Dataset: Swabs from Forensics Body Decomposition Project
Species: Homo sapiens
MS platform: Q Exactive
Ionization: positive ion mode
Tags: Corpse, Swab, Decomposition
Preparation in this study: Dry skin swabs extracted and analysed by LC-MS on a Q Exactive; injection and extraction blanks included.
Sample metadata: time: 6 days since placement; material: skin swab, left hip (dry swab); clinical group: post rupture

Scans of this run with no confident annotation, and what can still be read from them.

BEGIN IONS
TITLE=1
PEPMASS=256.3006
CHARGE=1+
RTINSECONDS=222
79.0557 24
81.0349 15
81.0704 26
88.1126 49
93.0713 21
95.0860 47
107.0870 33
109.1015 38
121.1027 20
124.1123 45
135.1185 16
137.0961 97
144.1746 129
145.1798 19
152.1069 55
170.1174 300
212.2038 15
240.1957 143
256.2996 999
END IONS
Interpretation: Tentative composition C17H38N+.

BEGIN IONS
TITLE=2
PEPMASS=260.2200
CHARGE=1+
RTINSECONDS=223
79.0556 26 C6H7+
81.0705 130 C6H9+
85.1024 17 C6H13+
88.0762 295 C4H10NO+
93.0711 22 C7H9+
95.0859 49 C7H11+
97.1024 19 C7H13+
102.0563 27 C4H8NO2+
107.0858 55 C8H11+
120.0659 57 C4H10NO3+
121.1029 26
123.1173 46 C9H15+
125.0963 100 C8H13O+
141.1292 20
143.1085 21
149.0233 92
171.1405 19
185.1174 58
214.2163 345 C13H28NO+ (CH2O2 lost)
215.2196 54
241.0064 19
242.2113 50 C14H28NO2+ (H2O lost)
260.2218 999 precursor
END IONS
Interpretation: C14H30NO3+; most likely C14H29NO3 as [M+H]+. No structure assigned. (p = 0.73)

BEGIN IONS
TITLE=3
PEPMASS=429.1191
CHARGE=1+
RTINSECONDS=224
79.0548 27 C6H7+
81.0712 22 C6H9+
83.0496 55 C5H7O+
87.0445 41 C4H7O2+
89.0602 89 C4H9O2+
91.0556 24 C7H7+
93.0707 27 C7H9+
95.0870 17
105.0714 19 C8H9+
107.0870 39 C8H11+
109.1026 17
119.0871 79 C9H11+
133.0648 34 C9H9O+
133.0860 64
135.0803 26 C9H11O+
149.0232 365 C8H5O3+
150.0284 34
175.0414 18
177.1145 17
193.0494 465 C10H9O4+
194.0557 59
219.0686 21
237.0755 79 C12H13O5+
297.0388 26 C16H9O6+
313.0694 30 C17H13O6+
341.0651 127 C18H13O7+ (C4H8O2 lost)
342.0748 31
357.1521 30
359.0754 68 C18H15O8+ (C4H6O lost)
360.0860 17
368.1816 22
385.0911 459 C20H17O8+ (C2H4O lost)
386.0948 122
403.1017 133 C20H19O9+ (C2H2 lost)
404.1064 27
429.1179 999 precursor
END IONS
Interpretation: Tentative composition C22H21O9+. (p = 0.56)

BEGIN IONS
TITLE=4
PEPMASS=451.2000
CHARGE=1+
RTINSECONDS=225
79.0548 598 C6H7+
81.0704 352 C6H9+
87.0446 321 C4H7O2+
89.0602 738 C4H9O2+
91.0557 249 C7H7+
93.0704 289 C7H9+
95.0860 315 C7H11+
98.9846 122
105.0701 385 C8H9+
107.0859 999 C8H11+
109.1014 984 C8H13+
113.0599 338 C6H9O2+
115.0755 169 C6H11O2+
119.0857 361 C9H11+
121.0322 120 C4H9O2S+
121.1014 183 C9H13+
131.0705 117 C6H11O3+
131.0872 199
133.0860 407
133.1012 404
135.1172 124 C10H15+
147.1169 201 C11H15+
157.0684 162 C8H13OS+
159.1168 225 C12H15+
173.0809 415 C8H13O4+
175.1141 251
177.1295 127
189.1639 146 C14H21+
193.1225 312 C12H17O2+
241.1472 142
271.1360 408 C14H23O3S+
289.1468 200 C14H25O4S+
331.1565 329
333.1297 114
391.1777 145 C18H31O7S+ (C2H4O2 lost)
393.1494 218
END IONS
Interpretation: Tentative composition C20H35O9S+. (p = 0.88)

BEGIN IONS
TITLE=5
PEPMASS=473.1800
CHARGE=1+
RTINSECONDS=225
79.0548 169 C6H7+
81.0704 228 C6H9+
87.0445 374 C4H7O2+
89.0602 999 C4H9O2+
91.0547 135 C7H7+
93.0713 103 C7H9+
95.0497 116 C6H7O+
95.0861 121 C7H11+
102.0690 101
105.0701 163 C8H9+
107.0859 163 C8H11+
109.1025 104 C8H13+
115.0758 131 C6H11O2+
119.0857 133 C9H11+
131.0855 143 C10H11+
133.0860 573
133.1011 131
149.0233 138 C8H5O3+
157.1012 116 C12H13+
177.1122 176
189.1636 435 C14H21+
193.0495 146 C10H9O4+
245.0452 207
251.1252 673 C12H20NaO4+
252.1331 123
273.1823 173 C16H26NaO2+
293.1174 136 C14H22NaO3S+
295.1344 222 C14H24NaO3S+
301.1079 119
333.2027 198 C18H30NaO4+
353.1395 306
355.1559 228
401.1840 115
413.1601 510 C18H30NaO7S+ (C2H4O2 lost)
414.1693 107
415.1749 225 C18H32NaO7S+ (C2H2O2 lost)
END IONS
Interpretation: Tentative composition C20H34NaO9S+. This ion alone may not settle the call. (p = 0.86)

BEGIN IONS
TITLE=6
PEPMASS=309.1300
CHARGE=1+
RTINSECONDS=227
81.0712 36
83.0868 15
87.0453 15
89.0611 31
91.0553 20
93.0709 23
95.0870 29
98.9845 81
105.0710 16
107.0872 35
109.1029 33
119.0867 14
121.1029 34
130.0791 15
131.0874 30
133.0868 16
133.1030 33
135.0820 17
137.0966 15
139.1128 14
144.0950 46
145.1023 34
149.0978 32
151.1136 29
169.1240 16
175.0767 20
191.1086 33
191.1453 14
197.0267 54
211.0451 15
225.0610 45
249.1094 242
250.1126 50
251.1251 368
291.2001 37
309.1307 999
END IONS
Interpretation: Precursor loses C2H4O2 to 249.1094. Low-mass fragments fit 145.1023 C11H13+, 95.0870 C7H11+, 93.0709 C7H9+, 91.0553 C7H7+, 89.0611 C4H9O2+, 81.0712 C6H9+.

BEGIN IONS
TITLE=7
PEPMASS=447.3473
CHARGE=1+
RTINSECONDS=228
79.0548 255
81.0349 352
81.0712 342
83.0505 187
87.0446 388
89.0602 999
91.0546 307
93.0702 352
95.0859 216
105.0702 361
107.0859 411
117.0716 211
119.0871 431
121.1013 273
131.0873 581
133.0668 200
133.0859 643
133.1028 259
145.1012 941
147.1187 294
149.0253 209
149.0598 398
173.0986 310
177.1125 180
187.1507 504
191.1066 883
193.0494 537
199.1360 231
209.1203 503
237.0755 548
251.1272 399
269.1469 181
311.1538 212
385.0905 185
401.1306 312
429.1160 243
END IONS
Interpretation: Low-mass fragments fit 145.1012 C11H13+, 121.1013 C9H13+, 119.0871 C9H11+, 107.0859 C8H11+, 105.0702 C8H9+, 95.0859 C7H11+, 93.0702 C7H9+, 91.0546 C7H7+, 89.0602 C4H9O2+, 87.0446 C4H7O2+, 83.0505 C5H7O+, 81.0712 C6H9+, 81.0349 C5H5O+, 79.0548 C6H7+. Commonly read as 91.0546 (benzyl or tropylium), 89.0602 (polyethylene glycol unit), though other structures fit.

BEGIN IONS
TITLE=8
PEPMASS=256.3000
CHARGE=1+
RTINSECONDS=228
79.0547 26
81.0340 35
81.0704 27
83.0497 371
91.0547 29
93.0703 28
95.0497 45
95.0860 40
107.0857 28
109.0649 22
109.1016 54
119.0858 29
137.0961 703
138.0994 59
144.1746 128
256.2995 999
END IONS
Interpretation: Tentative composition C17H38N+.

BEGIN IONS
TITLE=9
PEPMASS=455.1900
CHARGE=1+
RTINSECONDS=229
79.0556 55 C6H7+
81.0712 79 C6H9+
87.0445 161 C4H7O2+
89.0602 515 C4H9O2+
91.0555 44 C7H7+
93.0704 85 C7H9+
95.0859 82 C7H11+
102.0691 52
105.0716 46
107.0859 66 C8H11+
109.1027 127 C8H13+
115.0755 60 C6H11O2+
119.0871 48 C9H11+
121.1026 41 C9H13+
131.0719 49 C6H11O3+
131.0873 49
133.0859 275
133.1029 115
135.1185 44
155.1073 98 C9H15O2+
157.1031 47
175.1142 77
177.1120 99
193.1227 62 C12H17O2+
199.1328 297 C11H19O3+
215.1308 154
243.1590 321
244.1631 79
275.1253 183 C14H20NaO4+
281.9975 45
335.1462 343 C16H24NaO6+
336.1499 104
395.1666 497 C18H28NaO8+ (C2H4O2 lost)
396.1715 134
433.0473 59
455.1865 999 precursor
END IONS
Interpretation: Tentative composition C20H32NaO10+. This ion alone may not settle the call. (p = 0.77)

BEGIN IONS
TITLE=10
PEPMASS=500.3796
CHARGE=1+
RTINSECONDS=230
87.0446 32
89.0602 60 C4H9O2+
99.0808 45 C6H11O+
101.0965 30
115.0756 89 C6H11O2+
117.0912 999 C6H13O2+
118.0945 78
133.0860 42
175.1328 423 C9H19O3+
176.1361 47
233.1745 137 C12H25O4+
447.3464 48
483.3526 59 C24H51O9+ (NH3 lost)
END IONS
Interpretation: Likely PPG (8), CC(O)COC(C)COC(C)COC(C)COC(C)COC(C)COC(C)COC(C)CO (C24H50O9, [M+NH4]+). Likely class: Organooxygen compounds. (p = 0.76).
Possible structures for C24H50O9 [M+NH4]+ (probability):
- PPG (8), CC(O)COC(C)COC(C)COC(C)COC(C)COC(C)COC(C)COC(C)CO, p=76%
- OCCCOCCCOCCCOCCCOCCCOCCCOCCCOCCCO, p=5%
- CC(O)COC(C)COC(C)COC(C)COCC(C)OCC(C)OCC(C)OCC(C)O, p=4%
- none of these, p=15%

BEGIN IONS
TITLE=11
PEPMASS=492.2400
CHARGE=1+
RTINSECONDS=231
79.0548 57 C6H7+
81.0704 44 C6H9+
83.0497 38
87.0445 59 C4H7O2+
89.0602 137 C4H9O2+
91.0547 147 C7H7+
93.0703 62 C7H9+
95.0496 436 C6H7O+
96.0528 32
105.0702 114 C8H9+
117.0701 999 C9H9+
118.0734 110
119.0855 32
121.0649 80 C8H9O+
129.0699 106 C10H9+
131.0856 216 C10H11+
133.0860 91
133.1013 261
134.1046 31
142.0777 50
147.0804 50 C10H11O+
147.1165 35
157.1011 264 C12H13+
158.1044 44
159.1167 37
175.1116 802 C12H15O+
176.1150 126
177.1123 32
193.1226 31
235.1326 214 C14H19O3+
236.1362 38
295.1539 104 C16H23O5+
355.1746 88 C18H27O7+
END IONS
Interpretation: C22H38NO11+; most likely C22H34O11 as [M+NH4]+. No structure assigned. (p = 0.87)

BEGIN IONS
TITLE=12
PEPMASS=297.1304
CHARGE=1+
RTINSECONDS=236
91.0547 33 C7H7+
93.0704 28 C7H9+
95.0859 582 C7H11+
96.0892 46
105.0702 21
107.0857 19
119.0857 72 C9H11+
133.0648 35 C9H9O+
133.1012 27
155.1064 64 C9H15O2+
159.1169 29 C12H15+
177.0885 23
177.1275 24 C12H17O+
186.2214 22
215.1275 53
236.1356 26
237.1094 302 C11H18NaO4+ (C2H4O2 lost)
237.1442 18
238.1129 45
297.1304 999 precursor
END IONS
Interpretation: C13H22NaO6+; most likely C13H22O6 as [M+Na]+. No structure assigned. (p = 0.84).
Possible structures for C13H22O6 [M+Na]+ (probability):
- (3,5-diacetyloxy-2,4-dimethylpentyl) acetate, CC(=O)OCC(C)C(OC(C)=O)C(C)COC(C)=O, p=5%
- 2,2-bis(acetyloxymethyl)pentyl acetate, CCCC(COC(C)=O)(COC(C)=O)COC(C)=O, p=5%
- 4,7-diacetyloxyheptyl acetate, CC(=O)OCCCC(CCCOC(C)=O)OC(C)=O, p=4%
- none of these, p=86%

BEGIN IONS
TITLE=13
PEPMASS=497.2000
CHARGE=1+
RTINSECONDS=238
79.0556 56 C6H7+
81.0712 62 C6H9+
87.0445 129 C4H7O2+
89.0602 308 C4H9O2+
91.0547 88 C7H7+
93.0704 57 C7H9+
95.0496 95 C6H7O+
95.0859 55 C7H11+
97.0652 130 C6H9O+
105.0702 82 C8H9+
107.0858 49 C8H11+
115.0756 570 C6H11O2+
117.0701 125 C9H9+
117.0912 796 C6H13O2+
131.0704 110 C6H11O3+
131.0872 93
133.0876 186
133.1028 138
157.1033 57
159.1189 51
173.1178 51 C9H17O3+
175.1142 243
175.1353 297
177.1125 81
233.1747 91 C12H25O4+
235.1326 212
257.1151 60 C14H18NaO3+
317.1365 196 C16H22NaO5+
318.1385 54
377.1566 443 C18H26NaO7+
378.1593 116
437.1773 536 C20H30NaO9+ (C2H4O2 lost)
438.1809 168
439.1905 88
447.3463 65
497.1978 999 precursor
END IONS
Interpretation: Tentative composition C22H34NaO11+. A better scan would help confirm this. (p = 0.70)

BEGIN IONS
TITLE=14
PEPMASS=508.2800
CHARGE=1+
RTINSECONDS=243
79.0548 63 C6H7+
81.0705 88 C6H9+
83.0497 999 C5H7O+
84.0530 62
87.0446 76 C4H7O2+
89.0602 246 C4H9O2+
91.0547 79 C7H7+
93.0704 91 C7H9+
95.0859 107 C7H11+
97.0653 40
105.0714 71 C8H9+
107.0871 56 C8H11+
109.0651 71 C7H9O+
111.0820 41 C7H11O+
117.0701 99 C9H9+
119.0857 80 C9H11+
121.1029 39
131.0856 160 C10H11+
133.0860 142
133.1028 34
135.0806 30
135.1169 32
143.0704 83 C7H11O3+
145.1011 151 C11H13+
147.1169 140 C11H15+
173.1325 194 C13H17+
174.1384 31
177.1121 53
191.1429 412 C13H19O+
192.1462 64
199.1335 35
251.1638 48 C15H23O3+
311.1844 46 C17H27O5+
371.2059 65 C19H31O7+
449.1860 38
END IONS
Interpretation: C23H42NO11+; most likely C23H38O11 as [M+NH4]+. No structure assigned. (p = 0.89)

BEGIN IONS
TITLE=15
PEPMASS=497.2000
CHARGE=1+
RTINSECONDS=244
79.0548 86 C6H7+
80.0558 46
81.0704 124 C6H9+
87.0445 145 C4H7O2+
89.0602 310 C4H9O2+
91.0556 96 C7H7+
93.0704 85 C7H9+
95.0497 96 C6H7O+
95.0861 79 C7H11+
97.0654 64 C6H9O+
105.0702 125 C8H9+
107.0858 72 C8H11+
109.1028 49
115.0756 190 C6H11O2+
117.0701 96 C9H9+
117.0913 61 C6H13O2+
119.0859 86 C9H11+
121.1028 53 C9H13+
131.0872 100
133.0860 191
133.1029 122
135.1166 49 C10H15+
157.1033 103
159.1171 50 C12H15+
175.1142 215
177.1146 55
235.1328 91
299.1665 96 C19H23O3+
317.1364 164 C16H22NaO5+
377.1565 404 C18H26NaO7+
378.1603 92
379.1718 53 C18H28NaO7+
437.1767 610 C20H30NaO9+ (C2H4O2 lost)
438.1800 175
439.1894 101
497.1975 999 precursor
END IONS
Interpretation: Tentative composition C22H34NaO11+. (p = 0.56)

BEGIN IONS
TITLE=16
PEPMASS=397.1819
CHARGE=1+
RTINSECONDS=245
79.0556 24 C6H7+
81.0704 82 C6H9+
84.0458 53
89.0612 29 C4H9O2+
91.0558 21
93.0714 71 C7H9+
95.0870 61 C7H11+
102.0553 39
105.0702 46 C8H9+
107.0859 36 C8H11+
109.1027 24 C8H13+
117.0925 20 C6H13O2+
119.0858 29 C9H11+
121.1029 26
130.0515 101
131.0874 26
133.1012 33
135.1186 78
139.0576 31
145.1030 19
148.0624 124
149.0251 19
149.1329 45 C11H17+
159.1169 83 C12H15+
177.1271 83 C12H17O+
193.0497 45 C10H9O4+
195.1378 60 C12H19O2+
217.1198 119 C12H18NaO2+
219.1389 28 C14H19O2+
277.1407 327 C14H22NaO4+
278.1439 51
337.1237 19
337.1617 436 C16H26NaO6+ (C2H4O2 lost)
338.1654 98
339.1800 19
397.1827 999 precursor
END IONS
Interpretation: C18H30NaO8+; most likely C18H30O8 as [M+Na]+. No structure assigned. A better scan would help confirm this. (p = 0.89)
